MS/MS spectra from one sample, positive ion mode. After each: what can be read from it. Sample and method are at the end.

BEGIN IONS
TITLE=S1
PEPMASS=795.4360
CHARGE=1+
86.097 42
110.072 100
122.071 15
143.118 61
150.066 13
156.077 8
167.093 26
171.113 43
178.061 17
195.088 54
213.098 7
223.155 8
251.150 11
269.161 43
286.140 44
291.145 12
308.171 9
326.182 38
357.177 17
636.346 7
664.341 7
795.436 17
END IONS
By mass alone: 171.113 C8H15N2O2+, 167.093 C7H11N4O+, 156.077 C6H10N3O2+, 150.066 C7H8N3O+, 143.118 C7H15N2O+, 122.071 C6H8N3+, 110.072 C5H8N3+, 86.097 C5H12N+. Commonly read as 110.072 (histidine immonium), 86.097 (leucine or isoleucine immonium), though other structures fit. Retention 4.7 min.

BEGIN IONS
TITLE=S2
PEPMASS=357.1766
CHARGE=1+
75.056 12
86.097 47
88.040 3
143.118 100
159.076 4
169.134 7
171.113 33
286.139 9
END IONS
Ion C15H25N4O6+, likely [M+H]+ of C15H24N4O6; structure open. Retention 4.7 min.
Peak assignments: 171.113 = C8H15N2O2+; 169.134 = C9H17N2O+; 143.118 = C7H15N2O+; 86.097 = C5H12N+; 75.056 = C2H7N2O+

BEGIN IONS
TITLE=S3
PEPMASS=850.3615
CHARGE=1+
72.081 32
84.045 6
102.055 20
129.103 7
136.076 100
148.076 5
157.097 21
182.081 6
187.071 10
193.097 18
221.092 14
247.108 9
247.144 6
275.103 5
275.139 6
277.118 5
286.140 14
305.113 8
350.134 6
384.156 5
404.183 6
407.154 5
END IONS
Tentative composition C41H52N7O13+. Retention 4.7 min.
Possible structures for C41H51N7O13 [M+H]+ (probability): CC(NC(=O)C(Cc1ccc(O)cc1)NC(=O)CNC(=O)C(N)Cc1ccc(O)cc1)C(=O)NC(C(=O)NC(CC(=O)O)C(=O)NC(Cc1ccc(O)cc1)C(=O)O)C(C)C, p=0.07; CC(O)C(NC(=O)C(Cc1ccc(O)cc1)NC(=O)C1CCCN1C(=O)C(Cc1ccc(O)cc1)NC(=O)C(CO)NC(=O)C(Cc1ccc(O)cc1)NC(=O)CN)C(=O)O, p=0.06; CC(NC(=O)C(Cc1ccc(O)cc1)NC(=O)C(NC(=O)CNC(=O)C(Cc1ccc(O)cc1)NC(=O)C(Cc1ccccc1)NC(=O)C(N)CCC(=O)O)C(C)O)C(=O)O, p=0.05; CC(NC(=O)C(Cc1ccc(O)cc1)NC(=O)C(Cc1ccccc1)NC(=O)C(N)CCC(=O)O)C(=O)NC(C(=O)NC(Cc1ccc(O)cc1)C(=O)NCC(=O)O)C(C)O, p=0.05; CC(O)C(NC(=O)C(Cc1ccc(O)cc1)NC(=O)C1CCCN1C(=O)C(CO)NC(=O)CNC(=O)C(Cc1ccc(O)cc1)NC(=O)C(N)Cc1ccc(O)cc1)C(=O)O, p=0.04; other, p=0.73
Peak assignments: 384.156 = C20H22N3O5+; 305.113 = C15H17N2O5+; 286.140 = C12H20N3O5+; 277.118 = C14H17N2O4+; 275.139 = C15H19N2O3+; 275.103 = C14H15N2O4+; 247.108 = C13H15N2O3+; 221.092 = C11H13N2O3+; 193.097 = C10H13N2O2+; 187.071 = C7H11N2O4+; 182.081 = C9H12NO3+; 157.097 = C7H13N2O2+; 148.076 = C9H10NO+; 136.076 = C8H10NO+; 129.103 = C6H13N2O+; 102.055 = C4H8NO2+; 84.045 = C4H6NO+; 72.081 = C4H10N+

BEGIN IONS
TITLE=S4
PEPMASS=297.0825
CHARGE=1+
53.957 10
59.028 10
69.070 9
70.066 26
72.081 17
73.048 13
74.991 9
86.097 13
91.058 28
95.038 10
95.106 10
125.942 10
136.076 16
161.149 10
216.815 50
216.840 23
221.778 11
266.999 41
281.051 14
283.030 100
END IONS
By mass alone: 86.097 C5H12N+, 70.066 C4H8N+, 69.070 C5H9+. Commonly read as 70.066 (proline immonium), though other structures fit. Retention 4.8 min.

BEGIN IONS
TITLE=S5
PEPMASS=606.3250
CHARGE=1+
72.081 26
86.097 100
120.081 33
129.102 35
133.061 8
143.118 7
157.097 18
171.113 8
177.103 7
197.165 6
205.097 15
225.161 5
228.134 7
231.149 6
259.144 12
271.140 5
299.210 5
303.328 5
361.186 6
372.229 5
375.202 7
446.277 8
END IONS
Tentative composition C28H44N7O8+. Retention 4.8 min.
Peak assignments: 375.202 = C18H31O8+; 372.229 = C21H30N3O3+; 361.186 = C17H29O8+; 259.144 = C15H19N2O2+; 231.149 = C14H19N2O+; 228.134 = C10H18N3O3+; 225.161 = C12H21N2O2+; 205.097 = C11H13N2O2+; 197.165 = C11H21N2O+; 177.103 = C10H13N2O+; 171.113 = C8H15N2O2+; 157.097 = C7H13N2O2+; 143.118 = C7H15N2O+; 133.061 = C4H9N2O3+; 129.102 = C6H13N2O+; 120.081 = C8H10N+; 86.097 = C5H12N+; 72.081 = C4H10N+

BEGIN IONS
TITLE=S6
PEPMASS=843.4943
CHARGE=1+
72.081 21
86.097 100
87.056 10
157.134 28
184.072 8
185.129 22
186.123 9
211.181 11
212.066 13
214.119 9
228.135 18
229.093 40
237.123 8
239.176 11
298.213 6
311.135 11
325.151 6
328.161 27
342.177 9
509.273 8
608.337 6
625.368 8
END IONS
By mass alone: 157.134 C8H17N2O+, 87.056 C3H7N2O+, 86.097 C5H12N+, 72.081 C4H10N+. Retention 4.8 min.

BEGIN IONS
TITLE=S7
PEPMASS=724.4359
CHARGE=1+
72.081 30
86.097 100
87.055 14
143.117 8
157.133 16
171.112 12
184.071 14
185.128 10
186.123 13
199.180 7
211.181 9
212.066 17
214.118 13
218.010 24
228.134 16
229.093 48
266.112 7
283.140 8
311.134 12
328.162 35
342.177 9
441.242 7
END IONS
By mass alone: 87.055 C3H7N2O+, 86.097 C5H12N+, 72.081 C4H10N+. Retention 4.9 min.

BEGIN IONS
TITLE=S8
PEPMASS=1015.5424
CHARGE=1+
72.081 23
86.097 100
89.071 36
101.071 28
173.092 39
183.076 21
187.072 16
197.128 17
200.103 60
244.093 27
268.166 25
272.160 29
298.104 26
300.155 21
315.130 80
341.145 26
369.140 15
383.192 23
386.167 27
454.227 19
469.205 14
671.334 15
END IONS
By mass alone: 173.092 C7H13N2O3+, 101.071 C4H9N2O+, 89.071 C3H9N2O+, 86.097 C5H12N+, 72.081 C4H10N+. Commonly read as 86.097 (leucine or isoleucine immonium), though other structures fit. Retention 4.9 min.

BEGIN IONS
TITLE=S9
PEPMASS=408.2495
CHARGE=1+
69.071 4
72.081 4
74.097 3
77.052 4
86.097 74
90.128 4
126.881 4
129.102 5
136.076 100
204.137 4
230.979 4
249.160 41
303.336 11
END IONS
[M+H]+ of C21H33N3O5; a weak lead is Tyr-Leu-Ile, CCC(C)C(NC(=O)C(CC(C)C)NC(=O)C(N)Cc1ccc(O)cc1)C(=O)O or something close to it. Retention 4.9 min.
Possible structures for C21H33N3O5 [M+H]+ (probability): Tyr-Leu-Leu, CC(C)CC(NC(=O)C(CC(C)C)NC(=O)C(N)Cc1ccc(O)cc1)C(=O)O, p=0.04; Tyr-Leu-Ile, CCC(C)C(NC(=O)C(CC(C)C)NC(=O)C(N)Cc1ccc(O)cc1)C(=O)O, p=0.04; Neurotensin 11-13, CCC(C)C(NC(=O)C(N)Cc1ccc(O)cc1)C(=O)NC(CC(C)C)C(=O)O, p=0.03; Leu-Tyr-Ile, CCC(C)C(NC(=O)C(Cc1ccc(O)cc1)NC(=O)C(N)CC(C)C)C(=O)O, p=0.03; other, p=0.86
Peak assignments: 249.160 = C14H21N2O2+; 136.076 = C8H10NO+; 129.102 = C6H13N2O+; 86.097 = C5H12N+; 72.081 = C4H10N+; 69.071 = C5H9+

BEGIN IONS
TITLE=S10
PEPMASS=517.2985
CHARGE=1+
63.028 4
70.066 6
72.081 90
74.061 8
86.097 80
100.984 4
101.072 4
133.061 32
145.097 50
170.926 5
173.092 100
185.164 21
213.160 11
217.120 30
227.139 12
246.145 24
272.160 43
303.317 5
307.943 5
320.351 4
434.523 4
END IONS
Tentative composition C22H41N6O8+. The call may need more than this one scan. Retention 4.9 min.
Peak assignments: 272.160 = C10H20N6O3+•; 246.145 = C10H20N3O4+; 227.139 = C11H19N2O3+; 213.160 = C11H21N2O2+; 173.092 = C7H13N2O3+; 145.097 = C6H13N2O2+; 133.061 = C4H9N2O3+; 101.072 = C4H9N2O+; 86.097 = C5H12N+; 74.061 = C3H8NO+; 72.081 = C4H10N+; 70.066 = C4H8N+

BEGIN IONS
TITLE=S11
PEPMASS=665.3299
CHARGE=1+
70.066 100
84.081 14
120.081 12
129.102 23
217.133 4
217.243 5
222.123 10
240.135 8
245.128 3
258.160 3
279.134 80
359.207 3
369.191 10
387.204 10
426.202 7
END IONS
By mass alone: 129.102 C6H13N2O+, 120.081 C8H10N+, 84.081 C5H10N+, 70.066 C4H8N+. Commonly read as 70.066 (proline immonium), though other structures fit. Retention 4.9 min.

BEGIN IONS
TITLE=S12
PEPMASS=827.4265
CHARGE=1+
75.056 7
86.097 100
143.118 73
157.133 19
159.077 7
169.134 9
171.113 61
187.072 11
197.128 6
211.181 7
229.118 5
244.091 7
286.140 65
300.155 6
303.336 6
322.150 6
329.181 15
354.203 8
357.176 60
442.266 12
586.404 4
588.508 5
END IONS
By mass alone: 171.113 C8H15N2O2+, 169.134 C9H17N2O+, 159.077 C6H11N2O3+, 143.118 C7H15N2O+, 86.097 C5H12N+. Commonly read as 86.097 (leucine or isoleucine immonium), though other structures fit. Retention 5.0 min.

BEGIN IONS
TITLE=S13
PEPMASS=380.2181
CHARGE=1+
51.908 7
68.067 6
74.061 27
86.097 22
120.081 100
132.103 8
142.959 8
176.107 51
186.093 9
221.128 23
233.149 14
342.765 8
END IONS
[M+H]+ of C19H29N3O5; a weak lead is Phe-Leu-Thr, CC(C)CC(NC(=O)C(N)Cc1ccccc1)C(=O)NC(C(=O)O)C(C)O or something close to it. Retention 5.0 min.
Peak assignments: 221.128 = C12H17N2O2+; 186.093 = C12H12NO+; 176.107 = C11H14NO+; 132.103 = C6H14NO2+; 120.081 = C8H10N+; 86.097 = C5H12N+; 74.061 = C3H8NO+

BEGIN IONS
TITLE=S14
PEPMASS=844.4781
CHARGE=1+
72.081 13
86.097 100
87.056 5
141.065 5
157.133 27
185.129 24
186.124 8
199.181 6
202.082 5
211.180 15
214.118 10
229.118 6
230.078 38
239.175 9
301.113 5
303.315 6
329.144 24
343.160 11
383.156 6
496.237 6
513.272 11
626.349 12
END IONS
By mass alone: 87.056 C3H7N2O+, 86.097 C5H12N+. Commonly read as 86.097 (leucine or isoleucine immonium), though other structures fit. Retention 5.0 min.

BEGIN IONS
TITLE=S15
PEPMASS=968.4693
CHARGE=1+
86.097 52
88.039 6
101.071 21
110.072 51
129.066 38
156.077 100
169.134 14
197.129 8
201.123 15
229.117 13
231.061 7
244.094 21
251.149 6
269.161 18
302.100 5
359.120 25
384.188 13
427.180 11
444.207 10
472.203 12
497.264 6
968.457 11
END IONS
Tentative composition C42H62N15O12+. Retention 5.0 min.
Peak assignments: 472.203 = C31H26N3O2+; 444.207 = C13H30N7O10+; 359.120 = C13H19N4O8+; 231.061 = C8H11N2O6+; 201.123 = C9H17N2O3+; 197.129 = C10H17N2O2+; 169.134 = C9H17N2O+; 156.077 = C6H10N3O2+; 129.066 = C5H9N2O2+; 110.072 = C5H8N3+; 101.071 = C4H9N2O+; 88.039 = C3H6NO2+; 86.097 = C5H12N+

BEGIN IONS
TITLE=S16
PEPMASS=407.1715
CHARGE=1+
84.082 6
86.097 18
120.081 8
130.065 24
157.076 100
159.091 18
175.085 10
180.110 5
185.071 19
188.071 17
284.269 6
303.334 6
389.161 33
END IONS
Ion C22H23N4O4+, likely [M+H]+ of C22H22N4O4; structure open. Retention 5.0 min.
Possible structures for C22H22N4O4 [M+H]+ (probability): NC(C(=O)NC(Cc1c[nH]c2ccccc12)C(=O)O)C(O)c1c[nH]c2ccccc12 (in silico), p=0.17; NC(Cc1c[nH]c2ccccc12)C(=O)OC(=O)C(N)Cc1c[nH]c2ccc(O)cc12, p=0.08; other, p=0.75
Peak assignments: 188.071 = C11H10NO2+; 185.071 = C11H9N2O+; 159.091 = C10H11N2+; 157.076 = C10H9N2+; 130.065 = C9H8N+; 120.081 = C8H10N+; 86.097 = C5H12N+; 84.082 = C5H10N+

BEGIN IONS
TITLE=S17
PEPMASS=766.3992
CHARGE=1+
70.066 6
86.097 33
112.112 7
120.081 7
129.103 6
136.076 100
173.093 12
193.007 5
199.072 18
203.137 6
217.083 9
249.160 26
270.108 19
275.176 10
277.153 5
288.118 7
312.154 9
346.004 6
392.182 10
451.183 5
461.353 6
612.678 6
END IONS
By mass alone: 173.093 C7H13N2O3+, 136.076 C8H10NO+, 129.103 C6H13N2O+, 120.081 C8H10N+, 112.112 C7H14N+, 86.097 C5H12N+, 70.066 C4H8N+. Commonly read as 136.076 (tyrosine immonium), 86.097 (leucine or isoleucine immonium), though other structures fit. Retention 5.1 min.

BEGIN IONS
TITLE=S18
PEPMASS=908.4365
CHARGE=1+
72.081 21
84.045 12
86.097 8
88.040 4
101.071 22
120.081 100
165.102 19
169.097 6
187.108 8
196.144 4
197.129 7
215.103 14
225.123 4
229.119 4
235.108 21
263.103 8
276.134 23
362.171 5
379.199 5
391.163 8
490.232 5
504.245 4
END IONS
By mass alone: 165.102 C9H13N2O+, 120.081 C8H10N+, 101.071 C4H9N2O+, 86.097 C5H12N+, 84.045 C4H6NO+, 72.081 C4H10N+. Commonly read as 120.081 (phenylalanine immonium), though other structures fit. Retention 5.2 min.

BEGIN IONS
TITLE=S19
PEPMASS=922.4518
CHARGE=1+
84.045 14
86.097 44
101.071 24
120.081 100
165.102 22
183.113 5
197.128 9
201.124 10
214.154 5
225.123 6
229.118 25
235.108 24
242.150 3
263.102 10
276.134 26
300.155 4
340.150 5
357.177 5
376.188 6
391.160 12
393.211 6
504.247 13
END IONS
By mass alone: 165.102 C9H13N2O+, 120.081 C8H10N+, 101.071 C4H9N2O+, 86.097 C5H12N+, 84.045 C4H6NO+. Commonly read as 120.081 (phenylalanine immonium), 86.097 (leucine or isoleucine immonium), though other structures fit. Retention 5.5 min.

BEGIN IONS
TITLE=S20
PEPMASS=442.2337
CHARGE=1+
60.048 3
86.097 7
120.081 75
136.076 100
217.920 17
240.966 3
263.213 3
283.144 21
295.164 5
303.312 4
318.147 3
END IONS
Ion C24H32N3O5+, likely [M+H]+ of C24H31N3O5; structure open. Retention 5.6 min.
Possible structures for C24H31N3O5 [M+H]+ (probability): Tyr-Phe-Leu, CC(C)CC(NC(=O)C(Cc1ccccc1)NC(=O)C(N)Cc1ccc(O)cc1)C(=O)O, p=0.09; Phe-Tyr-Leu, CC(C)CC(NC(=O)C(Cc1ccc(O)cc1)NC(=O)C(N)Cc1ccccc1)C(=O)O, p=0.08; Phe-Tyr-Ile, CCC(C)C(NC(=O)C(Cc1ccc(O)cc1)NC(=O)C(N)Cc1ccccc1)C(=O)O, p=0.06; Tyr-Phe-Ile, CCC(C)C(NC(=O)C(Cc1ccccc1)NC(=O)C(N)Cc1ccc(O)cc1)C(=O)O, p=0.04; other, p=0.73
Peak assignments: 136.076 = C8H10NO+; 120.081 = C8H10N+; 86.097 = C5H12N+

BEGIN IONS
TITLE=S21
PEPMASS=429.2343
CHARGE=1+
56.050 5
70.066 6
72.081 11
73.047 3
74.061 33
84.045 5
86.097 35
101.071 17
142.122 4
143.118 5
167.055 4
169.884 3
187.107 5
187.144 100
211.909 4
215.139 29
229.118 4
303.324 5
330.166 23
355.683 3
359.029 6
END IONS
Tentative composition C19H33N4O7+. Retention 5.6 min.
Peak assignments: 330.166 = C14H24N3O6+ loss of C5H9NO; 229.118 = C10H17N2O4+; 215.139 = C10H19N2O3+; 187.144 = C9H19N2O2+; 167.055 = C5H11O6+; 143.118 = C7H15N2O+; 101.071 = C4H9N2O+; 86.097 = C5H12N+; 84.045 = C4H6NO+; 74.061 = C3H8NO+; 72.081 = C4H10N+; 70.066 = C4H8N+; 56.050 = C3H6N+

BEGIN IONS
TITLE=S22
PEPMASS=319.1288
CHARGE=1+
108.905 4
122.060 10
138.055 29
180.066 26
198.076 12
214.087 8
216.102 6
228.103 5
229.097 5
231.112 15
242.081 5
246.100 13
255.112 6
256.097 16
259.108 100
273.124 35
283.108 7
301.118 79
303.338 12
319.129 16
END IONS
Ion C16H19N2O5+, likely [M+H]+ of C16H18N2O5; structure open. Retention 5.6 min.
Peak assignments: 319.129 = precursor; 283.108 = C16H15N2O3+ loss of 2 H2O; 273.124 = C15H17N2O3+ loss of CH2O2; 259.108 = C14H15N2O3+ loss of C2H4O2; 256.097 = C15H14NO3+ loss of CH5NO2; 246.100 = C13H14N2O3+•; 242.081 = C14H12NO3+ loss of C2H7NO2; 231.112 = C13H15N2O2+ loss of C3H4O3; 229.097 = C13H13N2O2+ loss of C3H6O3; 228.103 = C14H14NO2+ loss of C2H5NO3; 216.102 = C13H14NO2+; 214.087 = C13H12NO2+; 198.076 = C9H12NO4+; 180.066 = C9H10NO3+; 138.055 = C7H8NO2+; 122.060 = C7H8NO+

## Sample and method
Species: Trichormus variabilis ATCC 29413
MS platform: Q Exactive HF
Preparation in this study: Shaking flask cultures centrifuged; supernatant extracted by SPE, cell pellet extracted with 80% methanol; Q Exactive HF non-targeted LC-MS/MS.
Material: culture supernatant
Setting: shaking flask culture
Extract: solid phase extraction
Study: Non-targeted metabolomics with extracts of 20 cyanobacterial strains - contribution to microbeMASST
